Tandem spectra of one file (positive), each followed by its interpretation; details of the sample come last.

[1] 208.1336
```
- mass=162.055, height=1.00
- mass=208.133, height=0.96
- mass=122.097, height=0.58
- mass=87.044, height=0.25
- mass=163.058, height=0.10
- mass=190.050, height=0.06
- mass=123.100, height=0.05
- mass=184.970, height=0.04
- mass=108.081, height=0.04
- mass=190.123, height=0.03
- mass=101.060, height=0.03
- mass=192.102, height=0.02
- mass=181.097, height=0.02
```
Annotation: Best ion formula, uncertain: C12H18NO2+. This scan alone may not settle the call. Retention 0.7 min.

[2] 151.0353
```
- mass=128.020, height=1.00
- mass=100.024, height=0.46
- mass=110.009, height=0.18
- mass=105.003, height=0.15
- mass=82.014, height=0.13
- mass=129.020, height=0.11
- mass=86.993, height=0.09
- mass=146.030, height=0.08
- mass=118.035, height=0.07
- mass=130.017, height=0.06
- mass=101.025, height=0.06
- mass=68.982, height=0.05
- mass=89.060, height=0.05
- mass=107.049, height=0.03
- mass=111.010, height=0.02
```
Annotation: Likely magnesium adduct ion: MgC5H7N2O2+. Retention 0.1 min.

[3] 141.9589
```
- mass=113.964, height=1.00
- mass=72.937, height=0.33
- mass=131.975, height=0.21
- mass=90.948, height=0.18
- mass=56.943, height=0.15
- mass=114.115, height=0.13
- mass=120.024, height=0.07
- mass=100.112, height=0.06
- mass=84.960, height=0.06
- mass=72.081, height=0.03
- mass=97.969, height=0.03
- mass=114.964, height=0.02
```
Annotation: Reads as inorganic or metal-containing ion. Retention 0.8 min.

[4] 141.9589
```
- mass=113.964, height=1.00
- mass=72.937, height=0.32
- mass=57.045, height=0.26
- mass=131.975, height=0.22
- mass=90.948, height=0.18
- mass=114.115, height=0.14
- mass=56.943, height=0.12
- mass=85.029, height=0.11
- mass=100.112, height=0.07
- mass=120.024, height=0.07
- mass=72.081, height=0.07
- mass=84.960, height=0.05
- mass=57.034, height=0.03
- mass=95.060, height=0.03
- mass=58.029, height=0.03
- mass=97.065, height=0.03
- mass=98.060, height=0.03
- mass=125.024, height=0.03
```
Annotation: Reads as inorganic or metal-containing ion. Retention 0.4 min.

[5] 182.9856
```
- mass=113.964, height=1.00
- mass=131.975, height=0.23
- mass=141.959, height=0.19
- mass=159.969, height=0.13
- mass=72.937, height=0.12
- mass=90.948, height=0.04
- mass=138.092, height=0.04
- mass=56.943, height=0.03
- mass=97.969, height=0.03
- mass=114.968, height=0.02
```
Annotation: Reads as inorganic or metal-containing ion. Retention 0.7 min.

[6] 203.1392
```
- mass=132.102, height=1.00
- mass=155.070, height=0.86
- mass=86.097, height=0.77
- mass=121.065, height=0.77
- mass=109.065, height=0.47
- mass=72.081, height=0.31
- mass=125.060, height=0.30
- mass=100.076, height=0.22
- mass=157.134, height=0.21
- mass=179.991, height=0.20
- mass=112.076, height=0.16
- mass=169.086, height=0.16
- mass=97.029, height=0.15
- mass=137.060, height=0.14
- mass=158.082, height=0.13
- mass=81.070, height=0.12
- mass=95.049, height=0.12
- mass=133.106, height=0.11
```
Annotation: Likely formula C9H18N2O3 ([M+H]+, ion C9H19N2O3+). This scan alone may not settle the call. Retention 0.7 min.
Possible structures for C9H18N2O3 [M+H]+ (probability): 0.09 Ala-Ile, CCC(C)C(NC(=O)C(C)N)C(=O)O; 0.06 2-(3-aminopropanoylamino)-3-methylpentanoic acid, CCC(C)C(NC(=O)CCN)C(=O)O; 0.85 not listed
Peak assignments: 158.082 = C7H12NO3+ (loss of C2H7N); 157.134 = C8H17N2O+ (loss of CH2O2); 132.102 = C6H14NO2+ (loss of C3H5NO); 125.060 = C7H9O2+ (loss of C2H10N2O); 121.065 = C8H9O+ (loss of CH10N2O2); 112.076 = C6H10NO+ (loss of C3H9NO2); 109.065 = C7H9O+ (loss of C2H10N2O2); 100.076 = C5H10NO+ (loss of C4H9NO2); 97.029 = C5H5O2+ (loss of C4H14N2O); 95.049 = C6H7O+ (loss of C3H12N2O2); 86.097 = C5H12N+ (loss of C4H7NO3); 81.070 = C6H9+ (loss of C3H10N2O3); 72.081 = C4H10N+ (loss of C5H9NO3)

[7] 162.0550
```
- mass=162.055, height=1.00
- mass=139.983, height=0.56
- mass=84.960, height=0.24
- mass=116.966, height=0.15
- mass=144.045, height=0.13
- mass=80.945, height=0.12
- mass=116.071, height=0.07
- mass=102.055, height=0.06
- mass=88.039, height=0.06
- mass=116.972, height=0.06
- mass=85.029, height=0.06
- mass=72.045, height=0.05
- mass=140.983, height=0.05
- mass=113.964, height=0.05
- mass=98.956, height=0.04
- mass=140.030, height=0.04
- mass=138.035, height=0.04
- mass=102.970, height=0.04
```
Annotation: Best ion formula, uncertain: C9H8NO2+. Retention 0.8 min.

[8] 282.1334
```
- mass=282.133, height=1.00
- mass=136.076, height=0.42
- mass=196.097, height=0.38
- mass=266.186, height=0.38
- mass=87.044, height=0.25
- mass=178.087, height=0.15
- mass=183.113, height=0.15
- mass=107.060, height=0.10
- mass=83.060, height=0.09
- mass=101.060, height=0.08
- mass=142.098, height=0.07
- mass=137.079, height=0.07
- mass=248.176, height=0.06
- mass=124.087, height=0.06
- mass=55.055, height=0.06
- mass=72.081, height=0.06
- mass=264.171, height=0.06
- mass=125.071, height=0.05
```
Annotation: Likely formula C14H19NO5 ([M+H]+, ion C14H20NO5+). Class: Carboxylic acids and derivatives. This scan alone may not settle the call. Retention 0.7 min.
Peak assignments: 282.133 = precursor; 196.097 = C10H14NO3+ (loss of C4H6O2); 178.087 = C10H12NO2+ (loss of C4H8O3); 136.076 = C8H10NO+ (loss of C6H10O4); 101.060 = C5H9O2+ (loss of C9H11NO3); 87.044 = C4H7O2+ (loss of C10H13NO3); 72.081 = C4H10N+; 55.055 = C4H7+

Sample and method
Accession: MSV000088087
